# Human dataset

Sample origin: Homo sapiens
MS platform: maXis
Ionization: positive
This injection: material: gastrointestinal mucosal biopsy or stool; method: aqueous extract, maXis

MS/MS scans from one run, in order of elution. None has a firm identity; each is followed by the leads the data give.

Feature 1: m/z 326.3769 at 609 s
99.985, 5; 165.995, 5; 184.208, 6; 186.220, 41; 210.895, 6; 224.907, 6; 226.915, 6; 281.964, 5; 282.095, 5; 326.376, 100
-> Tentatively Didecyl-dimethylammonium, CCCCCCCCCC[N+](C)(C)CCCCCCCCCC or a related isomer (C22H48N, [M]+).

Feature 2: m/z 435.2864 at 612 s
69.923, 7; 113.000, 77 = CH6O4P+; 169.026, 100 = C4H10O5P+; 171.030, 11; 187.035, 7 = C4H12O6P+; 210.050, 8; 213.941, 8; 256.965, 7; 265.249, 9; 289.706, 8
-> Best ion formula, uncertain: C22H44O6P+.
Candidates, with the chance of each: CCCCCCCCCCCCCCCCCC(=O)OCC(O)COP(=O)(O)OC as [M+H-H2O]+: 21%; (4-octadecanoyloxy-3-oxobutyl)phosphonic acid, CCCCCCCCCCCCCCCCCC(=O)OCC(=O)CCP(=O)(O)O as [M+H]+: 8%; none of these: 71%

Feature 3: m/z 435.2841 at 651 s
107.968, 9; 113.000, 64 = CH6O4P+; 118.085, 10; 169.025, 100 = C4H10O5P+; 172.023, 9; 190.102, 10; 268.051, 9; 279.014, 10; 356.226, 9; 393.966, 9
-> Likely formula C22H43O6P ([M+H]+, ion C22H44O6P+). A better scan would help confirm this.
Candidates for C22H43O6P [M+H]+, with the chance of each: CCCCCCCCC=CCCCCCCC=COCC(O)COP(=O)(O)OC (in silico): 12%; none of these: 88%

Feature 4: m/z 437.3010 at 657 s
95.087, 6; 113.000, 66 = CH6O4P+; 137.002, 5; 169.026, 100 = C4H10O5P+; 170.031, 10; 319.195, 7; 337.207, 18; 343.188, 10; 355.204, 4; 361.200, 5
-> Best ion formula, uncertain: C22H46O6P+.
Candidates for C22H45O6P [M+H]+, with the chance of each: 2-[2-[(Z)-octadec-9-enoxy]ethoxy]ethyl dihydrogen phosphate, CCCCCCCCC=CCCCCCCCCOCCOCCOP(=O)(O)O: 10%; CCCCCCCCC=CCCCCCCCCOC(C(CO)OC)P(=O)(O)O: 3%; none of these: 87%

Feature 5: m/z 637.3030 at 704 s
147.114, 12; 148.119, 11; 337.026, 29; 393.086, 50; 525.178, 41 = C15H30N6NaO13+; 526.180, 22; 581.244, 100; 582.247, 40; 583.238, 9; 637.306, 58 = C23H46N6NaO13+ (precursor)
-> Best ion formula, uncertain: C23H46N6NaO13+.

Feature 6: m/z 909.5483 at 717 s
184.072, 21; 210.035, 12; 241.014, 12; 283.019, 100; 283.070, 12; 286.987, 18; 341.306, 19 = C21H41O3+; 627.519, 16; 649.518, 17; 909.542, 36 = C47H83NaO13P+ (precursor)
-> Best ion formula, uncertain: C47H83NaO13P+.

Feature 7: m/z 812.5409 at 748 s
184.074, 100 = C5H15NO4P+; 207.998, 21; 341.292, 6; 551.497, 6; 627.530, 18; 628.540, 11 = C37H75NO4P+; 629.551, 17 = C41H73O4+; 630.548, 8; 810.581, 6; 812.533, 8 = C44H79NO10P+ (precursor)
-> Likely formula C44H78NO10P ([M+H]+, ion C44H79NO10P+).

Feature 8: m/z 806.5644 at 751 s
146.984, 25 = C4H4O4P+; 184.073, 100 = C5H15NO4P+; 286.969, 12; 387.318, 11; 605.548, 13 = C39H73O4+; 619.578, 14 = C44H75O+; 622.489, 12 = C37H69NO4P+; 665.591, 12; 747.507, 13; 806.554, 17
-> Best ion formula, uncertain: C46H81NO8P+.

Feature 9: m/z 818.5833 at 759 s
149.133, 10 = C11H17+; 184.073, 100 = C5H15NO4P+; 185.077, 12; 249.255, 9 = C18H33+; 354.288, 10; 619.491, 8 = C38H67O6+; 630.543, 11 = C40H72NO4+; 631.561, 20; 632.564, 7; 633.577, 11 = C41H77O4+
-> Likely formula C44H84NO10P ([M+H]+, ion C44H85NO10P+).

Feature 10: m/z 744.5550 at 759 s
161.128, 12; 184.072, 100 = C5H15NO4P+; 264.258, 16; 265.243, 13; 267.269, 12 = C18H35O+; 385.263, 13; 601.512, 15; 603.532, 33 = C39H71O4+; 604.534, 19; 605.549, 28 = C39H73O4+
-> Best ion formula, uncertain: C41H79NO8P+.

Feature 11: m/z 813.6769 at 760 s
120.965, 7; 184.073, 100 = C5H15NO4P+; 186.078, 8; 207.998, 30; 267.264, 7; 341.302, 19 = C21H41O3+; 627.530, 7; 629.550, 26; 630.550, 10; 813.674, 6 = C47H94N2O6P+ (precursor)
-> Likely formula C47H93N2O6P ([M+H]+, ion C47H94N2O6P+).

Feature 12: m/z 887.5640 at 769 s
145.104, 13; 184.073, 21; 283.018, 82; 284.021, 16; 341.305, 37 = C21H41O3+; 605.535, 19 = C35H73O7+; 627.527, 100; 628.532, 47; 629.549, 34 = C41H73O4+; 887.552, 17 = C47H84O13P+ (precursor)
-> Best ion formula, uncertain: C47H84O13P+. A better scan would help confirm this.

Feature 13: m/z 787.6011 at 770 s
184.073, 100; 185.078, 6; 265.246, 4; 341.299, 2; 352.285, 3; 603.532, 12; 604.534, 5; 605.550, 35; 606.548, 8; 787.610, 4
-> Best ion formula, uncertain: C44H85NO8P+. The selected precursor is its M+1 isotope peak.

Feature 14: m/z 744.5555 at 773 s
111.115, 10; 184.072, 100 = C5H15NO4P+; 337.268, 10; 338.270, 11 = C20H36NO3+; 339.293, 14; 385.265, 10; 602.508, 17; 603.536, 29 = C39H71O4+; 605.545, 15; 742.581, 10
-> Best ion formula, uncertain: C41H79NO8P+. Class: Glycerophospholipids.

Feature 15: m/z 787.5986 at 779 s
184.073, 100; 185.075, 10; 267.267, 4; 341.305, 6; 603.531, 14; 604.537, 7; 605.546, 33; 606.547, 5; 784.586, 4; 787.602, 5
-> Best ion formula, uncertain: C44H85NO8P+. The selected precursor is its M+1 isotope peak.
